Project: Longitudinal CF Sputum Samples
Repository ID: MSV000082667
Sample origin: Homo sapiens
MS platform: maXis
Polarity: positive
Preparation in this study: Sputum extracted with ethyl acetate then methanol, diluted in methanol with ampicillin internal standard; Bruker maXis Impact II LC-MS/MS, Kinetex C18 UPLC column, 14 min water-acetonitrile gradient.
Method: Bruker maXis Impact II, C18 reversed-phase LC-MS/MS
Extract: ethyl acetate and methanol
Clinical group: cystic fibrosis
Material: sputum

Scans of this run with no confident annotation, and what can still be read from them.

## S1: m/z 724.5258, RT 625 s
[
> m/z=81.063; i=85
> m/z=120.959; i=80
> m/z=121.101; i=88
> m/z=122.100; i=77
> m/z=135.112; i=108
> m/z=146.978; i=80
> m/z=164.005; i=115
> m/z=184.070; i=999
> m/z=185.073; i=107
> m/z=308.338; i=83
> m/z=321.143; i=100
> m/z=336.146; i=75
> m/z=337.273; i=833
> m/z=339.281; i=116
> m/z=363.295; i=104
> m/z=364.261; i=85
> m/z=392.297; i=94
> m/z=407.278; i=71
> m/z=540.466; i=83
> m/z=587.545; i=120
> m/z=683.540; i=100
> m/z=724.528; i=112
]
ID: Ion formula probably C41H75NO7P+.

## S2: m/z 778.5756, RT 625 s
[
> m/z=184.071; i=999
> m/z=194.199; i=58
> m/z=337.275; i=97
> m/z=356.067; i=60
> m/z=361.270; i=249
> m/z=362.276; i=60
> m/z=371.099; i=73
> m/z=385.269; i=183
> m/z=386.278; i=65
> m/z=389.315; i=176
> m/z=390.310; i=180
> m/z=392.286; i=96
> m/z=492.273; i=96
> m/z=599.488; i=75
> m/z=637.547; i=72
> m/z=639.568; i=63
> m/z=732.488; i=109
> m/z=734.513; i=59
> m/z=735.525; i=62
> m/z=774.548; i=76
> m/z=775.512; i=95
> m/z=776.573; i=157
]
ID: Ion formula probably C45H81NO7P+. Estimated probability 0.65.
Fragment ions: 735.525: C43H76O7P+ (C2H5N lost) | 734.513: C42H73NO7P+ (C3H8 lost) | 639.568: C43H75O3+ | 390.310: C21H45NO3P+ | 389.315: C22H46O3P+ | 386.278: C21H41NO3P+ | 361.270: C23H37O3+ | 337.275: C21H37O3+

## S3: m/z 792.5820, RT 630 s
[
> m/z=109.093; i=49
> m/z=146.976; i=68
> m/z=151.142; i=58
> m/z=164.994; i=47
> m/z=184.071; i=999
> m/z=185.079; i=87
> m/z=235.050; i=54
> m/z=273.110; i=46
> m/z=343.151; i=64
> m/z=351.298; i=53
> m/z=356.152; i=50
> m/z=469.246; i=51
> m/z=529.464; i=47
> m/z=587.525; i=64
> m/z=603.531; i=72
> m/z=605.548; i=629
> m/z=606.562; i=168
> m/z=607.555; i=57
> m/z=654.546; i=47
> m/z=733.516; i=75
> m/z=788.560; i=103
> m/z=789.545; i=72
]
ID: Ion formula probably C46H83NO7P+. This scan alone may not settle the call.

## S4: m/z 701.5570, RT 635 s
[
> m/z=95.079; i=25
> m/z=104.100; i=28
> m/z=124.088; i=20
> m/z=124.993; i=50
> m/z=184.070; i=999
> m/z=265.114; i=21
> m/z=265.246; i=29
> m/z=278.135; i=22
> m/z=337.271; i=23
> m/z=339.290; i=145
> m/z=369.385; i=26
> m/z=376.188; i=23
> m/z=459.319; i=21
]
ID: Ion formula probably C39H78N2O6P+.

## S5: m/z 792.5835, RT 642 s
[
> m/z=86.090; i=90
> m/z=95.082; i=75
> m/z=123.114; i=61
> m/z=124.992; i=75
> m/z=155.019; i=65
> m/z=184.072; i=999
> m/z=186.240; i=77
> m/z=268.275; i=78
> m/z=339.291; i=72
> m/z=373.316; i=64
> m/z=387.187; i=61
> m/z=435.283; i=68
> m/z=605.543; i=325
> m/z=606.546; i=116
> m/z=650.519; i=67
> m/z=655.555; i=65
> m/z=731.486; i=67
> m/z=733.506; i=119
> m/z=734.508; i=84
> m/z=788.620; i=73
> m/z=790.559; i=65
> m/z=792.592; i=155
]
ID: A weak lead: PC O-38:6, C46H82NO7P, [M+H]+. This scan alone may not settle the call. Estimated probability 0.65.
Fragment ions: 792.592: C46H83NO7P+ precursor | 734.508: C42H73NO7P+ (C4H10 lost)

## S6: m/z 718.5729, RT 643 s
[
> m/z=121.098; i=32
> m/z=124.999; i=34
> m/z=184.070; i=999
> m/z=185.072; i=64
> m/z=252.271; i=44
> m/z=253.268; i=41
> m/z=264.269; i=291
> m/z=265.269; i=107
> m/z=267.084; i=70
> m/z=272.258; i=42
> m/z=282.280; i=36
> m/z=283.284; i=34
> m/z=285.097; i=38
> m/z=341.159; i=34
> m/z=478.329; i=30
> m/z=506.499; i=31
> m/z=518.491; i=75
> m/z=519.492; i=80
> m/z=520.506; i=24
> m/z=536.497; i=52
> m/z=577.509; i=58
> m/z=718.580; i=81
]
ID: Ion formula C40H81NO7P+; adduct and structure open.

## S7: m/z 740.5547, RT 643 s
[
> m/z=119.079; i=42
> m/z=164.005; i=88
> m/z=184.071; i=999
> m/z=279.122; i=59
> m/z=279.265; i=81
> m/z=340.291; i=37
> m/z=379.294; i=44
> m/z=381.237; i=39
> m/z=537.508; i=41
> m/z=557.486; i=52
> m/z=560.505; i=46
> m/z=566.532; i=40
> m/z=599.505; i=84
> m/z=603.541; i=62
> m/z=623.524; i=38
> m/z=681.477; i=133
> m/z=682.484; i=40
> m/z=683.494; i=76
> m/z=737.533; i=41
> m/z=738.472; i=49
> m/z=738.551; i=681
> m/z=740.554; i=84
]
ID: Ion formula probably C42H79NO7P+. This scan alone may not settle the call. Estimated probability 0.85.
Fragment ions: 683.494: C39H72O7P+ (C3H7N lost) | 681.477: C39H70O7P+ (C3H9N lost) | 599.505: C39H67O4+ | 566.532: C39H68NO+ | 560.505: C36H66NO3+ | 379.294: C20H44O4P+

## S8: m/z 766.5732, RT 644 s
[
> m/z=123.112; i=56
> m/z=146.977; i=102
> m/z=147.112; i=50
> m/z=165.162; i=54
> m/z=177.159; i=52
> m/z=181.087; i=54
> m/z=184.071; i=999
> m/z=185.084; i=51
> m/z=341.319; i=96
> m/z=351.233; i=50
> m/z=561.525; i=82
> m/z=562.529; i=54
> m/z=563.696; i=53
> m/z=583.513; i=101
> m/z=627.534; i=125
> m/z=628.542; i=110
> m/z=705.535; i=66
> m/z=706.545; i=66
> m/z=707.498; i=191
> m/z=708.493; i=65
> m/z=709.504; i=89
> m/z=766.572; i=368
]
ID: Ion formula probably C44H81NO7P+. Estimated probability 0.75.
Fragment ions: 766.572: C44H81NO7P+ precursor | 708.493: C40H71NO7P+ (C4H10 lost) | 707.498: C41H72O7P+ (C3H9N lost) | 706.545: C42H77NO5P+ (C2H4O2 lost) | 628.542: C37H75NO4P+ | 627.534: C41H71O4+ | 561.525: C37H69O3+ | 351.233: C24H31O2+ | 341.319: C25H41+ | 165.162: C12H21+

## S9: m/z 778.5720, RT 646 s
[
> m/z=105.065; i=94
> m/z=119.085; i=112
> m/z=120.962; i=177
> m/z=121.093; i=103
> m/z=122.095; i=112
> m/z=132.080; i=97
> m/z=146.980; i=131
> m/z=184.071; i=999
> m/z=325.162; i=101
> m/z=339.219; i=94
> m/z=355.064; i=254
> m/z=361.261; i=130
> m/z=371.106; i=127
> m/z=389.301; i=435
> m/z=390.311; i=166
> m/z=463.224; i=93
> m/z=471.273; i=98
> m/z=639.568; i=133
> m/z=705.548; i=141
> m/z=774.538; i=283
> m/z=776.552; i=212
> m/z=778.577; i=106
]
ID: Likely formula C45H80NO7P ([M+H]+, ion C45H81NO7P+). Estimated probability 0.70.
Fragment ions: 778.577: C45H81NO7P+ precursor | 639.568: C43H75O3+ | 389.301: C25H41O3+ | 132.080: C9H10N+ | 122.095: C8H12N+ | 119.085: C9H11+

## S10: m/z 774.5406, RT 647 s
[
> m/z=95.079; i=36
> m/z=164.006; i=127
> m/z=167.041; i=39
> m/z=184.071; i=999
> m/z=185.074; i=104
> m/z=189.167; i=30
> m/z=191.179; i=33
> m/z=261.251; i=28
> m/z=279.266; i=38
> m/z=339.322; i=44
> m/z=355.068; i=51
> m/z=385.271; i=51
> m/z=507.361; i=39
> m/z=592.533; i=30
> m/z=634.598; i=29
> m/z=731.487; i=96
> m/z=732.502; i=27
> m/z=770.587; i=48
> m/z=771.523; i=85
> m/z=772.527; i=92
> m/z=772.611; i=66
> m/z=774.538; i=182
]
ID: Ion formula probably C45H77NO7P+. This scan alone may not settle the call. Estimated probability 0.73.
Fragment ions: 774.538: C45H77NO7P+ precursor | 339.322: C22H43O2+

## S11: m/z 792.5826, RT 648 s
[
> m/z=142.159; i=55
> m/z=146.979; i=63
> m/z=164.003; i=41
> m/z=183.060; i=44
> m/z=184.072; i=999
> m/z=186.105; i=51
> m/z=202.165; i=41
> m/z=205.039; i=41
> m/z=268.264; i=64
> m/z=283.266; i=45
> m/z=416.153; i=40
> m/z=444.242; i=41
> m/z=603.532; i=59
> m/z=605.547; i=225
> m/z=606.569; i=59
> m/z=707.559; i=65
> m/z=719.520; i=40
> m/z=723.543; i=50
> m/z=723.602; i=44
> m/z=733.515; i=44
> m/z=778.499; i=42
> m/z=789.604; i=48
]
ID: A weak lead: PC O-38:6, C46H82NO7P, [M+H]+. This scan alone may not settle the call. Estimated probability 0.66.
Fragment ions: 733.515: C43H74O7P+ (C3H9N lost) | 605.547: C39H73O4+ | 603.532: C39H71O4+ | 268.264: C17H34NO+ | 142.159: C9H20N+

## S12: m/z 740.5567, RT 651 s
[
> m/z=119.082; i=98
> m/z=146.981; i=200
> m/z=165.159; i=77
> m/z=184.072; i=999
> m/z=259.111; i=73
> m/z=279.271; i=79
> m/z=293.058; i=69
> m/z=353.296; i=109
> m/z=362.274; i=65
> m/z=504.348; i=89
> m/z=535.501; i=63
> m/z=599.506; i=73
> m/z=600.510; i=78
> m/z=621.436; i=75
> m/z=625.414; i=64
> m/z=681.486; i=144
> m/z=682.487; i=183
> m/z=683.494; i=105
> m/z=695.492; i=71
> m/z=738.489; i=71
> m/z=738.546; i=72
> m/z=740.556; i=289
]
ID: Ion formula probably C40H80NNaO7P+. Another ion of the same compound would help confirm this. Estimated probability 0.77.
Fragment ions: 740.556: C40H80NNaO7P+ precursor | 695.492: C38H73NaO7P+ (C2H7N lost) | 683.494: C37H73NaO7P+ (C3H7N lost) | 681.486: C37H71NaO7P+ (C3H9N lost) | 625.414: C33H63NaO7P+ | 599.506: C39H67O4+ | 146.981: C2H5NaO4P+

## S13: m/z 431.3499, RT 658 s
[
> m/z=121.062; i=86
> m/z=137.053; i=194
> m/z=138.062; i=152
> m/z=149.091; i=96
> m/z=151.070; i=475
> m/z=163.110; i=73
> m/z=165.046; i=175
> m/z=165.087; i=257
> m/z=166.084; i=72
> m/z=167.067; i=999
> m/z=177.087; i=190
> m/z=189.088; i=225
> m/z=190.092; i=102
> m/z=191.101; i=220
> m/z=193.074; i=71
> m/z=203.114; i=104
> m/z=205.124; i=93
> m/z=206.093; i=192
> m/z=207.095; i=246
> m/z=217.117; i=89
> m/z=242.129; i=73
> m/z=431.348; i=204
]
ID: Ion formula probably C28H47O3+. This scan alone may not settle the call. Some main peaks are unassigned, so the spectrum may be mixed.

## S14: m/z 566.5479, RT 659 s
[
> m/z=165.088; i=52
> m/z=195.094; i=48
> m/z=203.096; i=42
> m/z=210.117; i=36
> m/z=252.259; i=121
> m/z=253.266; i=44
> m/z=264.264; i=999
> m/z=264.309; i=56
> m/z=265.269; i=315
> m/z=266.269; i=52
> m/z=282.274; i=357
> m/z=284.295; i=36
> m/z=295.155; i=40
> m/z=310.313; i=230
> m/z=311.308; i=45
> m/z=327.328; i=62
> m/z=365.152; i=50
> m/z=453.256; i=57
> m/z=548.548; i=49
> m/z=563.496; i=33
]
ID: Ion formula C36H72NO3+; adduct and structure open. This scan alone may not settle the call. Some main peaks are unassigned, so the spectrum may be mixed.

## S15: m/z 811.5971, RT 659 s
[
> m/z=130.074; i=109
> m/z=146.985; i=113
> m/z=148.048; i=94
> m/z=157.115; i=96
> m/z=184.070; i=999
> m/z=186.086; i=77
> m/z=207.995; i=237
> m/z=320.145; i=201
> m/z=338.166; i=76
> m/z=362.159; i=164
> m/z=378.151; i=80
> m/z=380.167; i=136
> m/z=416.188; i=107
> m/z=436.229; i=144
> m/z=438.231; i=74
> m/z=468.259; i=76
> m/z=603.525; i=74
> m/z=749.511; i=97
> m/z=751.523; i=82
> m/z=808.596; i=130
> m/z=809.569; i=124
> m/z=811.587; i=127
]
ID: Ion formula probably C45H84N2O8P+.

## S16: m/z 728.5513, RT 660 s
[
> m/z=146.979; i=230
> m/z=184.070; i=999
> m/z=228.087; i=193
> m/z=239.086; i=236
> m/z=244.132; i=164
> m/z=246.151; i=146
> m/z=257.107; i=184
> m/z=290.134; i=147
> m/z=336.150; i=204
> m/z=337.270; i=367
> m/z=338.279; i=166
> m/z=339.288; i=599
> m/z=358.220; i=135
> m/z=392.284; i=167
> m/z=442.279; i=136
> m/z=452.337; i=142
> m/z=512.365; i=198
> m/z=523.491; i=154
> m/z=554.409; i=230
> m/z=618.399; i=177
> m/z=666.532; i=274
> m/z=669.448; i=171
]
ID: Ion formula probably C41H79NO7P+. This scan alone may not settle the call.

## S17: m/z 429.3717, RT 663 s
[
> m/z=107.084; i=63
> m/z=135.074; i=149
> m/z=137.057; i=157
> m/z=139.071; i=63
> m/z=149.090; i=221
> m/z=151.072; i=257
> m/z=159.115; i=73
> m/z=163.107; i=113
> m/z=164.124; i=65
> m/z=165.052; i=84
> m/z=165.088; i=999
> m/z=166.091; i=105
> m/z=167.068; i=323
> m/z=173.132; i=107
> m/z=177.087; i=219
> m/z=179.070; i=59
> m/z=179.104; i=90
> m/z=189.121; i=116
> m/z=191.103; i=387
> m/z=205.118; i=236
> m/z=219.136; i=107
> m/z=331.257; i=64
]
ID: Ion formula C29H49O2+; adduct and structure open. Some main peaks are unassigned, so the spectrum may be mixed.

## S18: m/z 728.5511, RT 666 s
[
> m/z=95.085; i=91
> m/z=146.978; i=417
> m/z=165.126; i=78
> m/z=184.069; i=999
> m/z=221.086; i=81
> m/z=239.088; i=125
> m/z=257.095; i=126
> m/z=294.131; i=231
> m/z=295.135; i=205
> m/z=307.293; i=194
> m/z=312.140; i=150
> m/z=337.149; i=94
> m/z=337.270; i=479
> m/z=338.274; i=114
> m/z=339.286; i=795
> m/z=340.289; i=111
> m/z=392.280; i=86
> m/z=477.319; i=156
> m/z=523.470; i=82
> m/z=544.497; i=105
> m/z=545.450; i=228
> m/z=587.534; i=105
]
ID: Ion formula probably C41H79NO7P+. This scan alone may not settle the call.

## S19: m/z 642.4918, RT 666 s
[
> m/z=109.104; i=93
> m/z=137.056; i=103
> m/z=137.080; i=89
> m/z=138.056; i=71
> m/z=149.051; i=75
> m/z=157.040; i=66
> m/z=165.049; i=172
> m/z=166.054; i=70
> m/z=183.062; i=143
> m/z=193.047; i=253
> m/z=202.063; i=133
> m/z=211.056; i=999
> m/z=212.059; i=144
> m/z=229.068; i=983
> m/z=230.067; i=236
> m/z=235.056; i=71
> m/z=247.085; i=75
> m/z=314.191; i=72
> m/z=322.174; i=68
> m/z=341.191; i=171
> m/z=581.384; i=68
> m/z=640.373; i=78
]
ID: Ion formula probably C36H68NO8+. This spectrum alone may not be enough to confirm it.

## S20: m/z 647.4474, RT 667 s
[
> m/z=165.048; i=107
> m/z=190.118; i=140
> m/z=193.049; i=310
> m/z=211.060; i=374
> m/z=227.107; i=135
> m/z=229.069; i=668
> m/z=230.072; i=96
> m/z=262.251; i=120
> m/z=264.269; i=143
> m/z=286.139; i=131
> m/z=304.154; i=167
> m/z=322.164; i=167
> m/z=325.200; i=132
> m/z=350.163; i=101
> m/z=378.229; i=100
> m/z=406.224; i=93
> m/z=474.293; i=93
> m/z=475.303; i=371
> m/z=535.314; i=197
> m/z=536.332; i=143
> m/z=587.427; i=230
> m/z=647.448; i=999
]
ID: Precursor loses C2H4O2 to 587.427. No confident formula. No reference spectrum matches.

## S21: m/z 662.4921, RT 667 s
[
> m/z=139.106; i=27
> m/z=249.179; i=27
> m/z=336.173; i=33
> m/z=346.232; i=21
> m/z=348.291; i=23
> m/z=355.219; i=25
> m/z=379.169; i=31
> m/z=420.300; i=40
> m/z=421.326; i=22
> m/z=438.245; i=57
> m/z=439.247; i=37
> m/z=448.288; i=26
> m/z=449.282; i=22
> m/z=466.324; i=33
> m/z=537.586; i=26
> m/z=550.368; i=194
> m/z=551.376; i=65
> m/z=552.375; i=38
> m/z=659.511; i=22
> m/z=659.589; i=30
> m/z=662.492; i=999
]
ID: Ion formula probably C37H69NNaO7+. Another ion of the same compound would help confirm this. Estimated probability 0.84.
Fragment ions: 662.492: C37H69NNaO7+ precursor | 550.368: C29H53NNaO7+ | 438.245: C21H37NNaO7+ | 379.169: C18H28NaO7+ | 348.291: C22H38NO2+ | 346.232: C19H33NNaO3+

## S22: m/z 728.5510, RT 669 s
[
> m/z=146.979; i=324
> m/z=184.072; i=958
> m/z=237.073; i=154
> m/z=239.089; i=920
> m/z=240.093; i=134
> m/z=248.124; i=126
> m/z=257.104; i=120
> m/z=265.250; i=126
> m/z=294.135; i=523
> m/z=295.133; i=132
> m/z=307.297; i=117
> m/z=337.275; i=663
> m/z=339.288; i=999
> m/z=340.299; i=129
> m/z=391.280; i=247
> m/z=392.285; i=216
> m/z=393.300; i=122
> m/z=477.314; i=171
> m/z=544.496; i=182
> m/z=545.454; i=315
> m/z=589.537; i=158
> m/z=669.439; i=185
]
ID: Ion formula C41H79NO7P+; adduct and structure open. This scan alone may not settle the call. Estimated probability 0.94.
Fragment ions: 545.454: C35H61O4+ | 393.300: C24H41O4+ | 391.280: C24H39O4+ | 340.299: C24H38N+ | 339.288: C21H39O3+ | 337.275: C21H37O3+ | 307.297: C21H39O+ | 295.133: C19H19O3+ | 265.250: C18H33O+
